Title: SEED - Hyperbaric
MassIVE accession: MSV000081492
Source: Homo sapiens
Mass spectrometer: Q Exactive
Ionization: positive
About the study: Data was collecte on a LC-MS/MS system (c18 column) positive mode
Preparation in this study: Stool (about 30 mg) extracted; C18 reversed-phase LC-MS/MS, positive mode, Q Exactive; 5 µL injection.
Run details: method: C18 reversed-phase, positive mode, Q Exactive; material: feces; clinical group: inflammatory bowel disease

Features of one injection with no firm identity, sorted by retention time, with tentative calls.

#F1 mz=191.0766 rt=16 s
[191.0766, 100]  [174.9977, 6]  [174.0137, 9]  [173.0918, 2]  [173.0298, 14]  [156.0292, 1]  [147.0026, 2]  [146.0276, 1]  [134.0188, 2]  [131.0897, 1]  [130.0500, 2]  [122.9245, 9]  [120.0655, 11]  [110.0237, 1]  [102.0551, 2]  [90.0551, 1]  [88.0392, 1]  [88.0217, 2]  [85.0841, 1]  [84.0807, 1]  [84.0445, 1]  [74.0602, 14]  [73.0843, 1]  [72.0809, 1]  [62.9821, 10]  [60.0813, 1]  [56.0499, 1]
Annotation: Low-mass fragments fit 120.0655 C4H10NO3+, 90.0551 C3H8NO2+, 88.0392 C3H6NO2+. Formula: undetermined. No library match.

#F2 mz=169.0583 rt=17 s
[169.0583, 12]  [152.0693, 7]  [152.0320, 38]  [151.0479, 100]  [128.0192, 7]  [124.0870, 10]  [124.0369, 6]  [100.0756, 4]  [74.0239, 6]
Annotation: [M+Na]+ of C5H10N2O3, probably Glutamine, NC(=O)CCC(N)C(=O)O. Confidence 0.80.
Fragment ions: 169.0583: precursor; 152.0320: C5H7NNaO3+ loss of NH3; 151.0479: C5H8N2NaO2+ loss of H2O; 124.0369: C4H7NNaO2+ loss of CH3NO; 100.0756: C5H10NO+ loss of NNaO2; 74.0239: C2H4NO2+ loss of C3H6NNaO
Candidates for C5H10N2O3 [M+Na]+, with the chance of each: Glutamine, NC(=O)CCC(N)C(=O)O, p=80%; none of these, p=20%

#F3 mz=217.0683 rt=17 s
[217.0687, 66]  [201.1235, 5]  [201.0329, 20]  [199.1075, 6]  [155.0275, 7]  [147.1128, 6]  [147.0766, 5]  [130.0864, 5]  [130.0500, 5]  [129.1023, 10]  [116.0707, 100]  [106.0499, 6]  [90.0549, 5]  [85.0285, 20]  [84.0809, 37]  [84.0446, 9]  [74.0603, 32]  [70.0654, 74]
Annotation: Low-mass fragments fit 147.0766 C5H11N2O3+, 106.0499 C3H8NO3+, 84.0446 C4H6NO+, 74.0603 C3H8NO+, 70.0654 C4H8N+. Possible markers: 70.0654 (proline immonium). Formula: undetermined. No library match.

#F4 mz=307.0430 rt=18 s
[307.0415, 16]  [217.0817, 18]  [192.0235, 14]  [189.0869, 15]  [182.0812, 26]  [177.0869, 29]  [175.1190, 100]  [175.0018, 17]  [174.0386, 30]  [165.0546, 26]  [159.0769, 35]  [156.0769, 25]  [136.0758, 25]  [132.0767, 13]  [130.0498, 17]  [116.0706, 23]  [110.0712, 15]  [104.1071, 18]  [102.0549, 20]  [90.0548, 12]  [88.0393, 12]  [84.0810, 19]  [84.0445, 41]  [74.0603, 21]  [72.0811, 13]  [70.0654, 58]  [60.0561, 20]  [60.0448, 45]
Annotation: Mass differences fit C5H8O4 to 175.0018. Low-mass fragments fit 159.0769 C6H11N2O3+, 156.0769 C6H10N3O2+, 130.0498 C5H8NO3+, 116.0706 C5H10NO2+, 110.0712 C5H8N3+, 104.1071 C5H14NO+, 102.0549 C4H8NO2+, 90.0548 C3H8NO2+, 88.0393 C3H6NO2+, 84.0810 C5H10N+, 84.0445 C4H6NO+, 74.0603 C3H8NO+, 72.0811 C4H10N+, 70.0654 C4H8N+, 60.0448 C2H6NO+. Possible markers: 110.0712 (histidine immonium), 104.1071 (choline), 84.0810 (lysine or pipecolate immonium). Formula: undetermined. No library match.

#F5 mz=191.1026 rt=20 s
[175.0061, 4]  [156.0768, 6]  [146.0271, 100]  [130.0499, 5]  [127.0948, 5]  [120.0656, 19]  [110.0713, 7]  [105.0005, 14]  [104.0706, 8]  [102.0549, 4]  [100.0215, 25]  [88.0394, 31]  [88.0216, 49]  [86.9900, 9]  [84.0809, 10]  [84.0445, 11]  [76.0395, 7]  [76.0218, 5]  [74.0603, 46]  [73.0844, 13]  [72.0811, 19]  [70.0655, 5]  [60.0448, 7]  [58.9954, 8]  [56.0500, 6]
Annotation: Tentative composition C7H15N2O4+. This ion alone may not settle the call. Much of the strong signal is not assigned to this ion.

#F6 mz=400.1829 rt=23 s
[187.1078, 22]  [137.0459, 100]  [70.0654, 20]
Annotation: Low-mass fragments fit 137.0459 C5H5N4O+, 70.0654 C4H8N+. Possible markers: 70.0654 (proline immonium). Tentative formulas, best first: C16H26N5O7+ (84% of fragment height). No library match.

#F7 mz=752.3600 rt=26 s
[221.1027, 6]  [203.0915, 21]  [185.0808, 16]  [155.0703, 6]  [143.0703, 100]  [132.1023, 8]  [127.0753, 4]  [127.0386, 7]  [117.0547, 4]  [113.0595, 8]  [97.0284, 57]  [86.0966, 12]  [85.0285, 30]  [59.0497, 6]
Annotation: Low-mass fragments fit 155.0703 C8H11O3+, 143.0703 C7H11O3+, 132.1023 C6H14NO2+, 127.0386 C6H7O3+, 113.0595 C6H9O2+, 97.0284 C5H5O2+, 86.0966 C5H12N+, 85.0285 C4H5O2+, 59.0497 C3H7O+. Tentative formulas, best first: C36H54N3O14+ (98% of fragment height). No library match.

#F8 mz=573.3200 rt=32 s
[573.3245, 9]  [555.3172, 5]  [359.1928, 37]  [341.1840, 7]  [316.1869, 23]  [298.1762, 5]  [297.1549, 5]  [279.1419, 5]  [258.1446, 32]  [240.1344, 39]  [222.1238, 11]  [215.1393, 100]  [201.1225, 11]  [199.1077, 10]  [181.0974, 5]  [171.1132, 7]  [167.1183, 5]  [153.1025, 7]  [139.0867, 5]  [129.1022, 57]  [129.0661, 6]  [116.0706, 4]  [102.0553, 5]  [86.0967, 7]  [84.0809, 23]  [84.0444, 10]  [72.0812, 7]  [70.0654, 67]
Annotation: Low-mass fragments fit 171.1132 C8H15N2O2+, 167.1183 C9H15N2O+, 153.1025 C8H13N2O+, 139.0867 C7H11N2O+, 129.1022 C6H13N2O+, 129.0661 C5H9N2O2+, 102.0553 C4H8NO2+, 86.0967 C5H12N+, 84.0809 C5H10N+, 84.0444 C4H6NO+, 72.0812 C4H10N+, 70.0654 C4H8N+. Possible markers: 84.0809 (lysine or pipecolate immonium), 70.0654 (proline immonium). Formula: undetermined. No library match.

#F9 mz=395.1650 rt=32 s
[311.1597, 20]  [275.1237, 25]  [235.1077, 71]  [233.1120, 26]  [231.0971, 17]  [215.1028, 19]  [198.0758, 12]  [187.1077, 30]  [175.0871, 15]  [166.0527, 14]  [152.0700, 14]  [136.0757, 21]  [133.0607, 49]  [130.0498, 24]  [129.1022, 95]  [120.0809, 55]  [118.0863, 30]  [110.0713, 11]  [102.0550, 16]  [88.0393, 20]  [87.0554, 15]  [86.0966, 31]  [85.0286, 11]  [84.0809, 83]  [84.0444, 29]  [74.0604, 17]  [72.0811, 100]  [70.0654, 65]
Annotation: Mass differences fit C6H10O5 to 233.1120, C6H12O6 to 215.1028. Low-mass fragments fit 136.0757 C8H10NO+, 130.0498 C5H8NO3+, 129.1022 C6H13N2O+, 120.0809 C8H10N+, 118.0863 C5H12NO2+, 110.0713 C5H8N3+, 102.0550 C4H8NO2+, 88.0393 C3H6NO2+, 87.0554 C3H7N2O+, 86.0966 C5H12N+, 85.0286 C4H5O2+, 84.0809 C5H10N+, 84.0444 C4H6NO+, 74.0604 C3H8NO+, 72.0811 C4H10N+, 70.0654 C4H8N+. Possible markers: 136.0757 (tyrosine immonium), 120.0809 (phenylalanine immonium), 86.0966 (leucine or isoleucine immonium). Tentative formulas, best first: C15H27N2O10+ (96% of fragment height). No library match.

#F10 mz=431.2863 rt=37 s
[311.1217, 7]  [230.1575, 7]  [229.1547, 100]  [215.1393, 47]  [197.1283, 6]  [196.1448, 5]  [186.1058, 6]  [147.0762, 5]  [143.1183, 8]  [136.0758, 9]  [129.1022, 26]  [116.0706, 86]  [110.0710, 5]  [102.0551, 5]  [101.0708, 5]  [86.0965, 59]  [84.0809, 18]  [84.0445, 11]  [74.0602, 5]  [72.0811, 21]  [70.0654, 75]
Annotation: Tentative composition C20H39N4O6+. The call may need more than this one scan. Confidence 0.61.
Fragment ions: 229.1547: C11H21N2O3+; 215.1393: C10H19N2O3+; 197.1283: C10H17N2O2+; 196.1448: C10H18N3O+; 147.0762: C5H11N2O3+; 143.1183: C7H15N2O+; 136.0758: C8H10NO+; 129.1022: C6H13N2O+; 116.0706: C5H10NO2+; 110.0710: C5H8N3+; 102.0551: C4H8NO2+; 101.0708: C4H9N2O+; 86.0965: C5H12N+; 84.0809: C5H10N+; 84.0445: C4H6NO+; 74.0602: C3H8NO+; 72.0811: C4H10N+; 70.0654: C4H8N+

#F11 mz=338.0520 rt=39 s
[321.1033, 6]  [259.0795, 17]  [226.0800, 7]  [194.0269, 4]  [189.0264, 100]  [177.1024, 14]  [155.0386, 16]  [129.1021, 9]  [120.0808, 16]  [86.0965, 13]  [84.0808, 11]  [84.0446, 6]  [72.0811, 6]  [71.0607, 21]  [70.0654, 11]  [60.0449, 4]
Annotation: [M+H]+ of C8H15N7O2S3, probably famotidine, NC(N)=Nc1nc(CSCCC(N)=NS(N)(=O)=O)cs1. Class: Azoles. Confidence 0.88.
Fragment ions: 259.0795: C8H15N6S2+ from *N=C(N)CCSCc1csc(N=C(N)N)n1; 189.0264: C5H9N4S2+ from *SCc1csc(N=C(N)N)n1; 155.0386: C5H7N4S+ from *Cc1csc(N=C(N)N)n1; 84.0446: C4H6NO+; 72.0811: C4H10N+; 71.0607: C3H7N2+; 70.0654: C4H8N+; 60.0449: C2H6NO+
Candidates for C8H15N7O2S3 [M+H]+, with the chance of each: famotidine, NC(N)=Nc1nc(CSCCC(N)=NS(N)(=O)=O)cs1, p=88%; none of these, p=12%

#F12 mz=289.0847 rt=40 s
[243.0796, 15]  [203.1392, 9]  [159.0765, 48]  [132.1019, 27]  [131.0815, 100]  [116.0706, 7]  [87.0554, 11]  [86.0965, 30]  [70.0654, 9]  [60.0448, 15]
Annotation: C11H17N2O5S+; most likely C11H16N2O5S as [M+H]+. No structure assigned. Confidence 0.76.
Fragment ions: 243.0796: C10H15N2O3S+ loss of CH2O2; 159.0765: C6H11N2O3+ loss of C5H6O2S; 132.1019: C6H14NO2+ loss of C5H3NO3S; 131.0815: C5H11N2O2+ loss of C6H6O3S; 116.0706: C5H10NO2+ loss of C6H7NO3S; 87.0554: C3H7N2O+; 86.0965: C5H12N+; 70.0654: C4H8N+; 60.0448: C2H6NO+

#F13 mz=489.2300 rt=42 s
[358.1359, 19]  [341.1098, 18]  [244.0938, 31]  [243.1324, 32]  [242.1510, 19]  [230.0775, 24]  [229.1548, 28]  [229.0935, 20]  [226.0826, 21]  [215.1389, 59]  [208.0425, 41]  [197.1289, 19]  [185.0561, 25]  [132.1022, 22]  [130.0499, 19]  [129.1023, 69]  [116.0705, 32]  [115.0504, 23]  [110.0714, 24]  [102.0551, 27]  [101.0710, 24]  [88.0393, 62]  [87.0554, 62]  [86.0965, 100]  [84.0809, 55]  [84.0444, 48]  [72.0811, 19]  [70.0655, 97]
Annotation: Low-mass fragments fit 132.1022 C6H14NO2+, 130.0499 C5H8NO3+, 129.1023 C6H13N2O+, 116.0705 C5H10NO2+, 115.0504 C4H7N2O2+, 110.0714 C5H8N3+, 102.0551 C4H8NO2+, 101.0710 C4H9N2O+, 88.0393 C3H6NO2+, 87.0554 C3H7N2O+, 86.0965 C5H12N+, 84.0809 C5H10N+, 84.0444 C4H6NO+, 72.0811 C4H10N+, 70.0655 C4H8N+. Possible markers: 110.0714 (histidine immonium), 86.0965 (leucine or isoleucine immonium), 84.0809 (lysine or pipecolate immonium). Formula: undetermined. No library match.

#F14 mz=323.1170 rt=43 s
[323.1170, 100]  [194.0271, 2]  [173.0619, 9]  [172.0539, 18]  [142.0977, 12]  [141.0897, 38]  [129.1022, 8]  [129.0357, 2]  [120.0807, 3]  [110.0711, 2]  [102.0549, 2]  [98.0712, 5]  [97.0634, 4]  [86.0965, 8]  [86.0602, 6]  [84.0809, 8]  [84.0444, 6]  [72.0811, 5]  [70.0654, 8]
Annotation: Tentative composition C14H19N4O3S+. Confidence 0.60.
Fragment ions: 323.1170: precursor; 194.0271: C9H8NO2S+ loss of C5H11N3O; 172.0539: C6H10N3OS+ loss of C8H9NO2; 142.0977: C6H12N3O+ loss of C8H7NO2S; 129.1022: C6H13N2O+ loss of C8H6N2O2S; 120.0807: C8H10N+; 110.0711: C5H8N3+; 102.0549: C4H8NO2+; 98.0712: C4H8N3+; 86.0965: C5H12N+; 86.0602: C4H8NO+; 84.0809: C5H10N+; 84.0444: C4H6NO+; 72.0811: C4H10N+; 70.0654: C4H8N+

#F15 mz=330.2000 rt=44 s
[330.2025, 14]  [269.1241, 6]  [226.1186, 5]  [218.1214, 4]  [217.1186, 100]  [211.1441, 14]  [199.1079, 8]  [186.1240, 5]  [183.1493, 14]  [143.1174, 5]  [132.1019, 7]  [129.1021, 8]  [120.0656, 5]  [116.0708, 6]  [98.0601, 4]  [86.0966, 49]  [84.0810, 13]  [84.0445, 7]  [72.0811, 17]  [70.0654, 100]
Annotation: C15H28N3O5+; most likely C15H27N3O5 as [M+H]+. No structure assigned. Confidence 0.73.
Fragment ions: 330.2025: precursor; 226.1186: C10H16N3O3+ loss of C5H12O2; 217.1186: C9H17N2O4+ loss of C6H11NO; 211.1441: C11H19N2O2+ loss of C4H9NO3; 199.1079: C9H15N2O3+ loss of C6H13NO2; 186.1240: C8H16N3O2+ loss of C7H12O3; 183.1493: C10H19N2O+ loss of C5H9NO4; 143.1174: C7H15N2O+ loss of C8H13NO4; 132.1019: C6H14NO2+ loss of C9H14N2O3; 129.1021: C6H13N2O+; 120.0656: C4H10NO3+; 116.0708: C5H10NO2+; 98.0601: C5H8NO+; 86.0966: C5H12N+; 84.0810: C5H10N+; 84.0445: C4H6NO+; 72.0811: C4H10N+; 70.0654: C4H8N+
Candidates for C15H27N3O5 [M+H]+, with the chance of each: Ile-Pro-Thr, CCC(C)C(N)C(=O)N1CCCC1C(=O)NC(C(=O)O)C(C)O, p=7%; Leu-Pro-Thr, CC(C)CC(N)C(=O)N1CCCC1C(=O)NC(C(=O)O)C(C)O, p=3%; none of these, p=90%

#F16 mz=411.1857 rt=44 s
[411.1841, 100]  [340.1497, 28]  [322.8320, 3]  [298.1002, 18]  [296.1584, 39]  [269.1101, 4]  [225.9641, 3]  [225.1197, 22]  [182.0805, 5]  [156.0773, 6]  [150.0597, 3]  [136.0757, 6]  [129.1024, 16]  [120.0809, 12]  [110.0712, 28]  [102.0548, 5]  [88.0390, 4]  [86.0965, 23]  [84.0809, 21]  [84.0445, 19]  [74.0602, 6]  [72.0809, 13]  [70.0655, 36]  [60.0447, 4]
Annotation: C16H28N4NaO7+; most likely C16H28N4O7 as [M+Na]+. No structure assigned. This ion alone may not settle the call. Confidence 0.78.
Fragment ions: 411.1841: precursor; 340.1497: C15H22N3O6+ loss of CH6NNaO; 298.1002: C10H17N3NaO6+ loss of C6H11NO; 296.1584: C12H23N3NaO4+ loss of C4H5NO3; 225.1197: C6H17N4O5+ loss of C10H11NaO2; 182.0805: C9H12NO3+; 156.0773: C6H10N3O2+; 136.0757: C8H10NO+; 129.1024: C6H13N2O+; 120.0809: C8H10N+; 110.0712: C5H8N3+; 102.0548: C4H8NO2+; 88.0390: C3H6NO2+; 86.0965: C5H12N+; 84.0809: C5H10N+; 84.0445: C4H6NO+; 74.0602: C3H8NO+; 72.0809: C4H10N+; 70.0655: C4H8N+; 60.0447: C2H6NO+

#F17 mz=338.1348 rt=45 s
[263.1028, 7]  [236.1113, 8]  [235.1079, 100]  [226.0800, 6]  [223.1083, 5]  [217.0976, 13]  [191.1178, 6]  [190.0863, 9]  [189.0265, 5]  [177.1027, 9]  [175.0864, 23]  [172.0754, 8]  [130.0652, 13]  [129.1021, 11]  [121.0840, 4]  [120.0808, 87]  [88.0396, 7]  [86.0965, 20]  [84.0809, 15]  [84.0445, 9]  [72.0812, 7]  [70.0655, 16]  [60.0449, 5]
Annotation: [M+H]+ of C15H19N3O6; probably Asp-Phe-Gly, NC(CC(=O)O)C(=O)NC(Cc1ccccc1)C(=O)NCC(=O)O or a near isomer. Class: Polypeptides. Confidence 0.72.
Fragment ions: 263.1028: C13H15N2O4+ loss of C2H5NO2; 235.1079: C12H15N2O3+ loss of C3H5NO3; 223.1083: C11H15N2O3+ loss of C4H5NO3; 217.0976: C12H13N2O2+ loss of C3H7NO4; 191.1178: C11H15N2O+ loss of C4H5NO5; 190.0863: C11H12NO2+ loss of C4H8N2O4; 177.1027: C10H13N2O+ loss of C5H7NO5; 175.0864: C10H11N2O+ loss of C5H9NO5; 172.0754: C11H10NO+ loss of C4H10N2O5; 130.0652: C9H8N+; 129.1021: C6H13N2O+; 120.0808: C8H10N+; 88.0396: C3H6NO2+; 86.0965: C5H12N+; 84.0809: C5H10N+; 84.0445: C4H6NO+; 72.0812: C4H10N+; 70.0655: C4H8N+; 60.0449: C2H6NO+
Candidates for C15H19N3O6 [M+H]+, with the chance of each: Asp-Phe-Gly, NC(CC(=O)O)C(=O)NC(Cc1ccccc1)C(=O)NCC(=O)O, p=72%; none of these, p=28%

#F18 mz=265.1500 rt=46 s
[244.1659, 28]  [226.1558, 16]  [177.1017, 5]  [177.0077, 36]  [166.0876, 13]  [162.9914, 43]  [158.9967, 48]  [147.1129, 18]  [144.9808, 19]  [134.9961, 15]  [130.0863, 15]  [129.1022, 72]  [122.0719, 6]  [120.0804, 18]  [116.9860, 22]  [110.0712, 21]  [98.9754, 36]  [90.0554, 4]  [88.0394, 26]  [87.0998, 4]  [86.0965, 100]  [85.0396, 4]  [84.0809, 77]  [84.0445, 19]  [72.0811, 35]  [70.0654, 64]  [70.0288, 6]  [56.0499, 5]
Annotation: Low-mass fragments fit 147.1129 C6H15N2O2+, 130.0863 C6H12NO2+, 129.1022 C6H13N2O+, 110.0712 C5H8N3+, 88.0394 C3H6NO2+, 86.0965 C5H12N+, 84.0809 C5H10N+, 84.0445 C4H6NO+, 72.0811 C4H10N+, 70.0654 C4H8N+, 70.0288 C3H4NO+, 56.0499 C3H6N+. Possible markers: 110.0712 (histidine immonium), 86.0965 (leucine or isoleucine immonium), 84.0809 (lysine or pipecolate immonium). Formula: undetermined. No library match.

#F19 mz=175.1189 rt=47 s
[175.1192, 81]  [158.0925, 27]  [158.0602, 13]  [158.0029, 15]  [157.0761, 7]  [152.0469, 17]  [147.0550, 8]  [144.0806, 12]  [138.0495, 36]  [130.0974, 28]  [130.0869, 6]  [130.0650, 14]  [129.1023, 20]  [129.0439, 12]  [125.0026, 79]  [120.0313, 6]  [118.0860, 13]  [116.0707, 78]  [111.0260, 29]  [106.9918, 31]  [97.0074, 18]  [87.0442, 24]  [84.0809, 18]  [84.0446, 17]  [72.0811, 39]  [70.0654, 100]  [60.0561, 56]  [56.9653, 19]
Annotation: Tentatively Arginine, NC(N)=NCCCC(N)C(=O)O or a related isomer (C6H14N4O2, [M+H]+). Confidence 0.50.
Fragment ions: 175.1192: precursor; 158.0925: C6H12N3O2+ loss of NH3; 130.0974: C5H12N3O+ loss of CH3NO; 118.0860: C5H12NO2+ loss of CH3N3; 116.0707: C5H10NO2+ loss of CH5N3; 87.0442: C4H7O2+ loss of C2H8N4; 84.0809: C5H10N+ loss of CH5N3O2; 84.0446: C4H6NO+ loss of C2H9N3O; 72.0811: C4H10N+ loss of C2H5N3O2; 70.0654: C4H8N+ loss of C2H7N3O2
Candidates for C6H14N4O2 [M+H]+, with the chance of each: Arginine, NC(N)=NCCCC(N)C(=O)O, p=35%; none of these, p=65%
